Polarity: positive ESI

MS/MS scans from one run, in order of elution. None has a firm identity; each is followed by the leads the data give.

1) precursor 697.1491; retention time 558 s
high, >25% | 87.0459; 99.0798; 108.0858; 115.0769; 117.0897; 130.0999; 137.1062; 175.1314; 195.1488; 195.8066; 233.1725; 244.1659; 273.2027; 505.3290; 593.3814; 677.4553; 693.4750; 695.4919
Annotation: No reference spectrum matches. No formula scored well.

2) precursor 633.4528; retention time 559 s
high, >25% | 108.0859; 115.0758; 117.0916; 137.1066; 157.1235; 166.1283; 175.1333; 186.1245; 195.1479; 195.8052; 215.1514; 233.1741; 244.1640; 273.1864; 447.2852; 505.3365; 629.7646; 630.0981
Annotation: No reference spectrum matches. No formula scored well. Small ions: 137.1066 C8H13N2+, 115.0758 C6H11O2+.

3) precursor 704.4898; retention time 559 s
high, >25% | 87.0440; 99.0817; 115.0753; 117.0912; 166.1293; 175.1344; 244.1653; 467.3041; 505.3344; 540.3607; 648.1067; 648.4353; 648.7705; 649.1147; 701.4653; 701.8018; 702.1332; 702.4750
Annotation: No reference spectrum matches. No formula scored well. Small ions: 117.0912 C6H13O2+, 115.0753 C6H11O2+, 87.0440 C4H7O2+.

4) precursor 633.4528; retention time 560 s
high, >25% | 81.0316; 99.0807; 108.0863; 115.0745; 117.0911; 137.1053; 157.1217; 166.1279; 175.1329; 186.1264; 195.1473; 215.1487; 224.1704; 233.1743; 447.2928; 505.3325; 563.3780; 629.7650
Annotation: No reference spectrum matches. No formula scored well. Small ions: 117.0911 C6H13O2+, 99.0807 C6H11O+.

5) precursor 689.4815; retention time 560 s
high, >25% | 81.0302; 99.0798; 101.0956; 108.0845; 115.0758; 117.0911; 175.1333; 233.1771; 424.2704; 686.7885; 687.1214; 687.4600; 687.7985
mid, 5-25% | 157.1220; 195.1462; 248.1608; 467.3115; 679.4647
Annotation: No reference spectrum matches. No formula scored well. Small ions: 157.1220 C9H17O2+, 117.0911 C6H13O2+, 115.0758 C6H11O2+.

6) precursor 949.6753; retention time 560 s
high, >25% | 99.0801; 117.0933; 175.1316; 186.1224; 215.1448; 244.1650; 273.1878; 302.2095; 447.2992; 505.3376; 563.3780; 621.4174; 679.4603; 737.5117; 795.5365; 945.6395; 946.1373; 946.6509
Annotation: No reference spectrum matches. No formula scored well. Small ions: 99.0801 C6H11O+.

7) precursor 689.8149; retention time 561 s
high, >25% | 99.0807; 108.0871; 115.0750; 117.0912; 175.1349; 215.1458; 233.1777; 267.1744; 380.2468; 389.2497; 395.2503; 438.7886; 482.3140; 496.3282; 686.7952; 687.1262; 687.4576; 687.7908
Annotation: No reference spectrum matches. No formula scored well. Small ions: 117.0912 C6H13O2+, 115.0750 C6H11O2+, 99.0807 C6H11O+.

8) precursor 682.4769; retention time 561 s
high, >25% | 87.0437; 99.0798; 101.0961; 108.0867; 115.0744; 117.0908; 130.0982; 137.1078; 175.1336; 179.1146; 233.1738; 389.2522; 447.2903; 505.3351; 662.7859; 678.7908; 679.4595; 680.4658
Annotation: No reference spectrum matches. No formula scored well. Small ions: 137.1078 C8H13N2+, 117.0908 C6H13O2+, 101.0961 C6H13O+, 87.0437 C4H7O2+.

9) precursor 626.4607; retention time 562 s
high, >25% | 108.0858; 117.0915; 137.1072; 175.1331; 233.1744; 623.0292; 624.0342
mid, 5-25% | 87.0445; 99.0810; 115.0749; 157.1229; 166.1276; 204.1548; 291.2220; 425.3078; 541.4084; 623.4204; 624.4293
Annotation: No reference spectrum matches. No formula scored well. Small ions: 137.1072 C8H13N2+, 117.0915 C6H13O2+, 99.0810 C6H11O+, 87.0445 C4H7O2+.

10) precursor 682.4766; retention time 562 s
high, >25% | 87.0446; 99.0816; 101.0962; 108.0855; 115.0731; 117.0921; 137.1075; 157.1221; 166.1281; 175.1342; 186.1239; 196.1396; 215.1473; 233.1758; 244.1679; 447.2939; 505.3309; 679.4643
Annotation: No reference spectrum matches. No formula scored well. Small ions: 157.1221 C9H17O2+, 137.1075 C8H13N2+, 101.0962 C6H13O+, 87.0446 C4H7O2+.

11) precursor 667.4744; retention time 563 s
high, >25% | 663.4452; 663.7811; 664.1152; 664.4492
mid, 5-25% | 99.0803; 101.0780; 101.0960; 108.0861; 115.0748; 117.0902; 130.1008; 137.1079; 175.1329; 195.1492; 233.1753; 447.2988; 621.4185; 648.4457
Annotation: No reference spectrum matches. No formula scored well. Small ions: 101.0960 C6H13O+, 99.0803 C6H11O+.

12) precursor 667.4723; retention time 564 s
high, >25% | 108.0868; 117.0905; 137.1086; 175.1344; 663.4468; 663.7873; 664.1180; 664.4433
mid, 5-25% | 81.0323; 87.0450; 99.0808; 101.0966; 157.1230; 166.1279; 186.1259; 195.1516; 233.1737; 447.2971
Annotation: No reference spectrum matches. No formula scored well. Small ions: 101.0966 C6H13O+, 99.0808 C6H11O+.

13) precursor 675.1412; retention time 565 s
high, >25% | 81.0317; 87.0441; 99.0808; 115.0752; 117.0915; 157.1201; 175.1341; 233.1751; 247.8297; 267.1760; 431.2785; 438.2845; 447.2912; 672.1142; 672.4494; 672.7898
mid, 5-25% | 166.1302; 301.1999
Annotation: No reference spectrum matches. No formula scored well. Small ions: 117.0915 C6H13O2+, 115.0752 C6H11O2+, 99.0808 C6H11O+, 87.0441 C4H7O2+.

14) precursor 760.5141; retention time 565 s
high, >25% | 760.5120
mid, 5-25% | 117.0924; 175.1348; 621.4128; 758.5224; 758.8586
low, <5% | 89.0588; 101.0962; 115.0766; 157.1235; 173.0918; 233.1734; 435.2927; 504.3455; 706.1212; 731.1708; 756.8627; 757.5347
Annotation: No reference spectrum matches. No formula scored well. Small ions: 173.0918 C7H13N2O3+, 101.0962 C6H13O+, 89.0588 C4H9O2+. Possible markers: 89.0588 (polyethylene glycol unit).

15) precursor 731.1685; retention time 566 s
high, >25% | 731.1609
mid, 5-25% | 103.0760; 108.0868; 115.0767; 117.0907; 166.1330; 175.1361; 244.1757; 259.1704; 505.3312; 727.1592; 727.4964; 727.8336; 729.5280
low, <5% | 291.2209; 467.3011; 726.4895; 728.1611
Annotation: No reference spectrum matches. No formula scored well. Small ions: 166.1330 C9H16N3+, 117.0907 C6H13O2+.
